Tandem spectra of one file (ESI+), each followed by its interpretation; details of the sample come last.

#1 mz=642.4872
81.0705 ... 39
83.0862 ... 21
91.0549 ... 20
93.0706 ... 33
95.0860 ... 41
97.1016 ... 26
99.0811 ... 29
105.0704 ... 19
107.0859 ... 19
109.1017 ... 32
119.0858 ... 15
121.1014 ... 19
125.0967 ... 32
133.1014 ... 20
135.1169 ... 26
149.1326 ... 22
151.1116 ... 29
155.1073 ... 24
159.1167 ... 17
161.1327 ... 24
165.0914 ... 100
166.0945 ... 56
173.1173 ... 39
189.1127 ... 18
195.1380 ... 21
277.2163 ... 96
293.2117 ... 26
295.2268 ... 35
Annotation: Low-mass fragments fit 161.1327 C12H17+, 159.1167 C12H15+, 149.1326 C11H17+, 135.1169 C10H15+, 133.1014 C10H13+, 125.0967 C8H13O+, 121.1014 C9H13+, 119.0858 C9H11+, 109.1017 C8H13+, 107.0859 C8H11+, 105.0704 C8H9+, 99.0811 C6H11O+, 97.1016 C7H13+, 95.0860 C7H11+, 93.0706 C7H9+, 91.0549 C7H7+, 83.0862 C6H11+, 81.0705 C6H9+. Possible markers: 91.0549 (benzyl or tropylium). Elutes at 10.0 min.

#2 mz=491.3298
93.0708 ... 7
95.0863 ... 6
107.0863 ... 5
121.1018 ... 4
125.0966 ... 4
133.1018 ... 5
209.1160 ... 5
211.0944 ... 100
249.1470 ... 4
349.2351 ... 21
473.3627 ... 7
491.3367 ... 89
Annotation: Low-mass fragments fit 107.0863 C8H11+, 95.0863 C7H11+, 93.0708 C7H9+. Elutes at 10.4 min.

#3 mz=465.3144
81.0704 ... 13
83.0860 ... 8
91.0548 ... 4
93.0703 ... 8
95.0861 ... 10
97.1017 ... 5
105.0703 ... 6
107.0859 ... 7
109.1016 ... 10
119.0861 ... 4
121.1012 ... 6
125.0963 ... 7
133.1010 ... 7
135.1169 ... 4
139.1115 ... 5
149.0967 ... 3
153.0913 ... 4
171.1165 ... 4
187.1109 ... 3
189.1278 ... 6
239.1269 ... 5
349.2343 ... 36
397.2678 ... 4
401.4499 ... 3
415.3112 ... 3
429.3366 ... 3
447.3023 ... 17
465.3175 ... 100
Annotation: Low-mass fragments fit 135.1169 C10H15+, 133.1010 C10H13+, 121.1012 C9H13+, 119.0861 C9H11+, 109.1016 C8H13+, 107.0859 C8H11+, 105.0703 C8H9+, 97.1017 C7H13+, 95.0861 C7H11+, 93.0703 C7H9+, 91.0548 C7H7+, 83.0860 C6H11+, 81.0704 C6H9+. Elutes at 10.0 min.

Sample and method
Sample origin: Mus musculus
MS platform: Q Exactive
This injection: extract: methanol-water (4:1); health: healthy; method: C18 reverse phase, positive ESI, Q Exactive; material: feces
Data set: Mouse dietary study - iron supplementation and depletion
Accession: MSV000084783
